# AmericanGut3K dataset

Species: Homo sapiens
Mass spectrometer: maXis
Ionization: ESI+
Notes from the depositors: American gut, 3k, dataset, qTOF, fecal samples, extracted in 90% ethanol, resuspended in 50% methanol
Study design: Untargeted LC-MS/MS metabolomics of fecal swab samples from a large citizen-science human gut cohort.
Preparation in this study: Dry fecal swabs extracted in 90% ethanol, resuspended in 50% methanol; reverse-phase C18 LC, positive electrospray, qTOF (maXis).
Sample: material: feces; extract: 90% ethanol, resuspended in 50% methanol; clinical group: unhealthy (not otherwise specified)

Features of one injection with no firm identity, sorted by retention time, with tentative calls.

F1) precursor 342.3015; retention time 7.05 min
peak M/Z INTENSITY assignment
1 86.095 521 C5H12N+
2 97.101 40 C7H13+
3 118.095 111
4 132.102 1000 C6H14NO2+
5 133.100 92 C10H13+
6 181.192 40
7 195.139 49
8 251.169 40
9 277.209 45
10 280.112 45
Best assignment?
The ion is C20H40NO3+. A better scan would help confirm this.

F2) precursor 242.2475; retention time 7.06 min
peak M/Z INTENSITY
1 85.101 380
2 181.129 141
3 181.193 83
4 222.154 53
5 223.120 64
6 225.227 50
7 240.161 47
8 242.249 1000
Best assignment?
The ion is C15H32NO+. A better scan would help confirm this.

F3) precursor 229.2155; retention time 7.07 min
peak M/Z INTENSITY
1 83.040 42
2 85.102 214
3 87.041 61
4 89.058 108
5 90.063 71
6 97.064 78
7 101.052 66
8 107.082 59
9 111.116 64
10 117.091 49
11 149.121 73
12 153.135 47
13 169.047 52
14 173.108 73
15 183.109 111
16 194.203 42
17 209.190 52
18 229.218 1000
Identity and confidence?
Small ions: 117.091 C6H13O2+. No formula scored well. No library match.

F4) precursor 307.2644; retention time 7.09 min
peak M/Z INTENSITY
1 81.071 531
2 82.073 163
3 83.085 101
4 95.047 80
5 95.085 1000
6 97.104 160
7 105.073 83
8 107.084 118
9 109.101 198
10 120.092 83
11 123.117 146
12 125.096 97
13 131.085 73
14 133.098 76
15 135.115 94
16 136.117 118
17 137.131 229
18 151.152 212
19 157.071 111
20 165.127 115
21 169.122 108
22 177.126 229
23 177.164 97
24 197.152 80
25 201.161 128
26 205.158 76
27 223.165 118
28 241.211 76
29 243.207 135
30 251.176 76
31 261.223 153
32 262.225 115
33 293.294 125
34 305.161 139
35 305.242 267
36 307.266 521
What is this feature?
Losses from the precursor: C2H6O to 261.223. Small ions: 165.127 C11H17O+, 125.096 C8H13O+, 123.117 C9H15+, 109.101 C8H13+, 95.085 C7H11+. No formula scored well. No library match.

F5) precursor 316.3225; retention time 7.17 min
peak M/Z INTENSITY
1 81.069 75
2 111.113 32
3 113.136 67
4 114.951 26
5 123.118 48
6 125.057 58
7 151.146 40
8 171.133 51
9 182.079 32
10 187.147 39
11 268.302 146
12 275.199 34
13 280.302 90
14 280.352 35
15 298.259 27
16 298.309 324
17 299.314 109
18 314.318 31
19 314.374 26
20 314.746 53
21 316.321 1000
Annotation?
Ion formula probably C19H42NO2+. A better scan would help confirm this.

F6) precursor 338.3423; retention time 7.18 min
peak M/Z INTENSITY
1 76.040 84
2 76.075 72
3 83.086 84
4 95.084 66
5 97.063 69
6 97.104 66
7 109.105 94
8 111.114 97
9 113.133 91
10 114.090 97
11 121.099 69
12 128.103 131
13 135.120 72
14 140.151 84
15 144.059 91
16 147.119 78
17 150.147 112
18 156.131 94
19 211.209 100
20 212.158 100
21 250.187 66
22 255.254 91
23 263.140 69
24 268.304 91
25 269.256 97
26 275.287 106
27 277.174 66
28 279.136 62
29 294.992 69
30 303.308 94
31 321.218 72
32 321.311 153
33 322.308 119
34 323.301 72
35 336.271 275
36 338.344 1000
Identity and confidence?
Small ions: 113.133 C8H17+, 76.040 C2H6NO2+. No formula scored well. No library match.

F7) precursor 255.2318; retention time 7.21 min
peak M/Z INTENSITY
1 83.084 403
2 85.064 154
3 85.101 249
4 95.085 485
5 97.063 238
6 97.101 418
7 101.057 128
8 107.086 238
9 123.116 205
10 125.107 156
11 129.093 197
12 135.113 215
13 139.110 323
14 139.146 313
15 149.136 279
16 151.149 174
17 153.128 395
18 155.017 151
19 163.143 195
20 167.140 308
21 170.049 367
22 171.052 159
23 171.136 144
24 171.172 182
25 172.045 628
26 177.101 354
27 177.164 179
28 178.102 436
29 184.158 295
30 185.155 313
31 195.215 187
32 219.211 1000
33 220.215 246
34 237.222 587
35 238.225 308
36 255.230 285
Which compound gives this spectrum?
The ion is C16H31O2+.

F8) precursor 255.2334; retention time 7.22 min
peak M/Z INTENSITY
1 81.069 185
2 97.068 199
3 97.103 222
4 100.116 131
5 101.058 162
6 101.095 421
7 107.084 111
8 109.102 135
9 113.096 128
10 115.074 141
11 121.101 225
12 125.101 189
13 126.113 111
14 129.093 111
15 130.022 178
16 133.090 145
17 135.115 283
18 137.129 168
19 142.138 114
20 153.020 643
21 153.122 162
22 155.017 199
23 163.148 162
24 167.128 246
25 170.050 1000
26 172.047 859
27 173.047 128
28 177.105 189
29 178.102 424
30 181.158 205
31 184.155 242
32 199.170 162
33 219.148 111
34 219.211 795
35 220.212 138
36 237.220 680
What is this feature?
Losses from the precursor: 2 H2O to 219.211, C4H8 to 199.170. Small ions: 113.096 C7H13O+, 109.102 C8H13+. No formula scored well. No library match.

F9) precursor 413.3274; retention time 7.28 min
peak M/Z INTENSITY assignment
1 81.065 85
2 85.097 79
3 93.071 121
4 95.085 226 C7H11+
5 119.087 102
6 121.101 116 C9H13+
7 123.117 93 C9H15+
8 135.114 234
9 137.133 604 C10H17+
10 142.079 88
11 149.099 291
12 149.132 189 C11H17+
13 151.115 82
14 161.136 266
15 163.147 794 C12H19+
16 164.156 88
17 179.144 480
18 181.159 1000 C12H21O+
19 189.167 82
20 197.156 153
21 198.158 99
22 199.170 545 C12H23O2+
23 200.168 79
24 201.145 85
25 213.149 96 C12H21O3+
26 217.176 195
27 219.209 96
28 225.183 79
29 229.056 102
30 303.186 130
31 399.370 90
32 411.205 218
33 411.264 178
34 411.315 280
35 411.375 147
36 413.327 757 C24H45O5+ (precursor)
Annotation?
Ion formula probably C24H45O5+. A better scan would help confirm this.
Possible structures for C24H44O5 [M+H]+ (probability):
CCCCCC=CCC=CCCCCCCCC(=O)OCCOCCOCCO, p=0.29
CCCCCCCCCCCCCCCCC1(OC)C=CC(CC(=O)OC)OO1, p=0.04
not listed, p=0.67

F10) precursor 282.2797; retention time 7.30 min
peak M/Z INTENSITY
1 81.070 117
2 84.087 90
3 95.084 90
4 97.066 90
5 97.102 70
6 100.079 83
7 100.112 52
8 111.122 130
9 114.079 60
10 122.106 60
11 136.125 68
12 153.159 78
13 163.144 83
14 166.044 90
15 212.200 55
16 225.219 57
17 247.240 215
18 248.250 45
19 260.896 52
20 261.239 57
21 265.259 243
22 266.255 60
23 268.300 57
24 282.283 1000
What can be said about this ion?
Small ions: 100.112 C6H14N+. No formula scored well. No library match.

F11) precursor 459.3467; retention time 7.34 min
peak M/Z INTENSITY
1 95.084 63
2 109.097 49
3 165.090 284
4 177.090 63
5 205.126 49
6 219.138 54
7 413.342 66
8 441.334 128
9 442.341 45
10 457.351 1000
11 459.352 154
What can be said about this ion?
The ion is C29H47O4+. A better scan would help confirm this. Much of the strong signal is not assigned to this ion.

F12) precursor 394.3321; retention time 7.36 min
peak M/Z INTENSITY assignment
1 86.096 545 C5H12N+
2 87.099 59
3 132.102 1000 C6H14NO2+
4 133.102 53
5 263.243 62
6 348.327 136
7 394.334 331 C24H44NO3+ (precursor)
Identity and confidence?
A weak lead: FA 18:2 amide of leucine, C24H43NO3, [M+H]+.

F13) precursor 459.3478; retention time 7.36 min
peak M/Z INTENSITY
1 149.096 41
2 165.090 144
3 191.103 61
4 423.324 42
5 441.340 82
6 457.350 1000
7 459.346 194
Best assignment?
Ion formula probably C29H47O4+. A better scan would help confirm this. Much of the strong signal is not assigned to this ion.

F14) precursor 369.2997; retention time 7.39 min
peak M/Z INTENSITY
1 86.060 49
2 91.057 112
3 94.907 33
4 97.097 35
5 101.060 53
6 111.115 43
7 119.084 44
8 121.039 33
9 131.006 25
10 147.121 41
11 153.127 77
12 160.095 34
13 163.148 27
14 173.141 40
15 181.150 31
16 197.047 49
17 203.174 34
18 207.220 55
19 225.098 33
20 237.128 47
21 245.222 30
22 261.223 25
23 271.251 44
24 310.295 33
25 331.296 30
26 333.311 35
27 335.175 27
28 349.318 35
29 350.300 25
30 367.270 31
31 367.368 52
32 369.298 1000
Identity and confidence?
Ion formula probably C22H41O4+. A better scan would help confirm this.

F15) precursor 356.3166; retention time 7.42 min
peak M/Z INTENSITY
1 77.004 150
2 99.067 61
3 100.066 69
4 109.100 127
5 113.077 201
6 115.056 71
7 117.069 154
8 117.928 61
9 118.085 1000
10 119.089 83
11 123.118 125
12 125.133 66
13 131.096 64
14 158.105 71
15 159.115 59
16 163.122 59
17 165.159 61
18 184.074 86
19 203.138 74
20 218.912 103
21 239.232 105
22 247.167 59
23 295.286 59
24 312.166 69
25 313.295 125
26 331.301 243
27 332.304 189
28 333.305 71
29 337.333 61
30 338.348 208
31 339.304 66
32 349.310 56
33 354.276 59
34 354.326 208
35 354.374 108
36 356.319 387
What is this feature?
Ion formula probably C21H42NO3+.

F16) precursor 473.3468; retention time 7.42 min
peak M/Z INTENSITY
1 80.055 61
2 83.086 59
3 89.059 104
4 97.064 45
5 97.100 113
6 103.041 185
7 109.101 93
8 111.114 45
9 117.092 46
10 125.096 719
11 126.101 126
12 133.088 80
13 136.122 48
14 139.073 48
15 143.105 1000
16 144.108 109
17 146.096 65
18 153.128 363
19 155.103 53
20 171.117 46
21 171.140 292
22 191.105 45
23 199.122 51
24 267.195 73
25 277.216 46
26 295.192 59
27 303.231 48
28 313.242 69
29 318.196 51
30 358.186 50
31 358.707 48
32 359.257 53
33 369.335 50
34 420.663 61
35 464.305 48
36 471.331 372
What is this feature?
Ion formula probably C26H49O7+.
